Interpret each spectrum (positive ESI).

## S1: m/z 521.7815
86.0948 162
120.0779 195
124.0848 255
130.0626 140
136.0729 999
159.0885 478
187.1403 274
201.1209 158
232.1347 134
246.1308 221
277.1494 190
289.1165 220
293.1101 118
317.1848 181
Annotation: By mass alone: 86.0948 C5H12N+. Often a marker: 86.0948 (leucine or isoleucine immonium); isomers are possible. tR 3.2 min.

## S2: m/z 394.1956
86.0952 554 C5H12N+
110.0681 130
120.0784 999
130.0620 232
166.0840 481 C9H12NO2+
175.0839 320 C10H11N2O+
183.1102 171 C9H15N2O2+
200.0686 151 C12H10NO2+
201.1199 205 C9H17N2O3+
221.0896 137 C11H13N2O3+
229.1162 140 C10H17N2O4+
235.1052 613 C12H15N2O3+
263.1340 189 C14H19N2O3+
281.1117 184
Annotation: Likely formula C19H27N3O6 ([M+H]+, ion C19H28N3O6+). tR 3.2 min.
Chance of each structure for C19H27N3O6 [M+H]+: 20% Leu-Asp-Phe, CC(C)CC(N)C(=O)NC(CC(=O)O)C(=O)NC(Cc1ccccc1)C(=O)O; 7% Ile-Asp-Phe, CCC(C)C(N)C(=O)NC(CC(=O)O)C(=O)NC(Cc1ccccc1)C(=O)O; 5% Asp-Phe-Leu, CC(C)CC(NC(=O)C(Cc1ccccc1)NC(=O)C(N)CC(=O)O)C(=O)O; 68% other

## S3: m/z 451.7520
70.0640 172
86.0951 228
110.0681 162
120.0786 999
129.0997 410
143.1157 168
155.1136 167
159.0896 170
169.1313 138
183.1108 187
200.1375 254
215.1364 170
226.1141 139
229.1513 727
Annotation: By mass alone: 86.0951 C5H12N+, 70.0640 C4H8N+. Often a marker: 86.0951 (leucine or isoleucine immonium), 70.0640 (proline immonium); isomers are possible. tR 3.2 min.

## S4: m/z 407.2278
86.0949 257 C5H12N+
102.0531 91 C4H8NO2+
110.0687 82 C5H8N3+
120.0782 999
121.0814 86
152.1045 81 C9H14NO+
166.0827 184
186.0895 152 C12H12NO+
196.1410 179 C10H18N3O+
197.1242 154
215.1384 183 C10H19N2O3+
231.1094 419 C13H15N2O2+
249.1195 128 C13H17N2O3+
277.1160 138 C14H17N2O4+
Annotation: [M+H]+ of C20H30N4O5; a weak lead is Gln-Leu-Phe, CC(C)CC(NC(=O)C(N)CCC(N)=O)C(=O)NC(Cc1ccccc1)C(=O)O or something close to it. tR 3.3 min.

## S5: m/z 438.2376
86.0947 270 C5H12N+
120.0782 999
121.0820 128
129.1000 357 C6H13N2O+
136.0733 177
147.0412 428
183.1459 158 C10H19N2O+
201.1208 240 C9H17N2O3+
204.0990 227 C12H14NO2+
229.1510 132 C11H21N2O3+
242.1086 124 C10H16N3O4+
247.1079 284 C18H15O+
275.1729 124 C16H23N2O2+
292.2012 175
Annotation: Tentatively Dicoumaroyl Spermidine, O=C(C=Cc1ccc(O)cc1)NCCCCNCCCNC(=O)C=Cc1ccc(O)cc1 (C25H31N3O4, [M+H]+). tR 3.3 min.
Chance of each structure for C25H31N3O4 [M+H]+: 54% Dicoumaroyl Spermidine, O=C(C=Cc1ccc(O)cc1)NCCCCNCCCNC(=O)C=Cc1ccc(O)cc1; 14% O=C1CC(c2ccc(O)cc2)NCCCN(C(=O)C=Cc2ccc(O)cc2)CCCCN1; 32% other

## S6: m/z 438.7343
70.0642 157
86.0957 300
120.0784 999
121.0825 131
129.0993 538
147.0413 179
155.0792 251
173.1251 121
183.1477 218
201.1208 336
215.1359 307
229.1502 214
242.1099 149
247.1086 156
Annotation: By mass alone: 86.0957 C5H12N+, 70.0642 C4H8N+. Often a marker: 86.0957 (leucine or isoleucine immonium), 70.0642 (proline immonium); isomers are possible. tR 3.3 min.

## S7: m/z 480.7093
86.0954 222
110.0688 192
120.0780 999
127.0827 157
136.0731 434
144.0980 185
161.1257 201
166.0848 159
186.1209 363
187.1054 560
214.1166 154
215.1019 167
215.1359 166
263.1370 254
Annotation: By mass alone: 86.0954 C5H12N+. Often a marker: 86.0954 (leucine or isoleucine immonium); isomers are possible. tR 3.3 min.

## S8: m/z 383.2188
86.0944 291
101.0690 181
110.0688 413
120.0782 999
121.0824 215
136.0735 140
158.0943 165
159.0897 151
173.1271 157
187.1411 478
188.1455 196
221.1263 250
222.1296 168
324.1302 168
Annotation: By mass alone: 101.0690 C4H9N2O+, 86.0944 C5H12N+. Often a marker: 86.0944 (leucine or isoleucine immonium); isomers are possible. tR 3.3 min.

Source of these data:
Organism or sample type: Mus musculus
Mass spectrometer: impact
Study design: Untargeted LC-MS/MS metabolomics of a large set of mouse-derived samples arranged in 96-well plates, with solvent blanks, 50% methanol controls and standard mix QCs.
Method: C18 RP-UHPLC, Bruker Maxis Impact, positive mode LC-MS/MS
Keywords: GNPS, Metabolomics, mus musculus
